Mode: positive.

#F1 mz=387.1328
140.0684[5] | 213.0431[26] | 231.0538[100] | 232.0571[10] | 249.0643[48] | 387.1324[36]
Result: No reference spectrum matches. Tentative formulas, best first: C15H23N4O6S+ 0.09. RT = 2.3 min

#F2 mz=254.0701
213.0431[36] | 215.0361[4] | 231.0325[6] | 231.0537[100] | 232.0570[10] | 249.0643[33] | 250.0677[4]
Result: Likely metal adduct ion. RT = 2.3 min

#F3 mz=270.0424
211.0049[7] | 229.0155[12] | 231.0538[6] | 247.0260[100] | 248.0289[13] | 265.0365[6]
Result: Likely metal adduct ion. RT = 2.3 min

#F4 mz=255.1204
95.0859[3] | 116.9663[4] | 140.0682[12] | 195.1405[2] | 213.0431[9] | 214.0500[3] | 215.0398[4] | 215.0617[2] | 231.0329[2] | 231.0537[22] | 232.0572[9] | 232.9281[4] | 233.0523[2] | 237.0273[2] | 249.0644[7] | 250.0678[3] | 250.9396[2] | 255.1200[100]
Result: Ion formula probably C11H20NaO5+. The call may need more than this one scan. RT = 2.3 min

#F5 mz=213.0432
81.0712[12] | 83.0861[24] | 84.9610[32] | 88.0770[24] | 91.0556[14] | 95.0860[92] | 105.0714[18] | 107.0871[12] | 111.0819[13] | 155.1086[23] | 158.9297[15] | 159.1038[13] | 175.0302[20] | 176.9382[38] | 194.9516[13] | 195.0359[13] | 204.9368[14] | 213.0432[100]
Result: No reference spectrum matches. No confident formula. RT = 2.3 min

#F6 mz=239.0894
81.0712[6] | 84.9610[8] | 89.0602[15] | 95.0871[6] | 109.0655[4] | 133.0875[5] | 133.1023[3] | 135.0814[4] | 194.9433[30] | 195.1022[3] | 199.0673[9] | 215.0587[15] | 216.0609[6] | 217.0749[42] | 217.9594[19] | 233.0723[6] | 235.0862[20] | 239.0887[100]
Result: Ion formula probably C10H16NaO5+. Another ion of the same compound would help confirm this. RT = 2.3 min

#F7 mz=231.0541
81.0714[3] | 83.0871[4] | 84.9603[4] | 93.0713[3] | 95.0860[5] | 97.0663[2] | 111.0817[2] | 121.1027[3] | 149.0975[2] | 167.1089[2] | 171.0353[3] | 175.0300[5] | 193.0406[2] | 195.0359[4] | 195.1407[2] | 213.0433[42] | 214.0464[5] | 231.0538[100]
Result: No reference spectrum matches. Tentative formulas, best first: C11H13NaO2P+ 0.16. Precursor loses H2O to 213.0433. Small ions: 95.0860 C7H11+. RT = 2.3 min

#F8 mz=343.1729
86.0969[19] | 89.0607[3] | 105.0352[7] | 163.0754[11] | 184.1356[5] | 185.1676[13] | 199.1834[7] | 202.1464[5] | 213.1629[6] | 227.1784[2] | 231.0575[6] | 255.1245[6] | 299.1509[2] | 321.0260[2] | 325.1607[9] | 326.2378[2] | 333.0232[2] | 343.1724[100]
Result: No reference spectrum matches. No confident formula. Small ions: 89.0607 C4H9O2+, 86.0969 C5H12N+. RT = 2.3 min

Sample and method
Study organism: Homo sapiens
Instrument: Q Exactive
Preparation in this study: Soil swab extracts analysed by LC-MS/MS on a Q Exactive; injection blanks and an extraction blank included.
Health: post rupture
Material: soil beneath corpse left hip
Setting: pine forest
Time: 14 days since placement
Treatment: corpse decomposition
Dataset: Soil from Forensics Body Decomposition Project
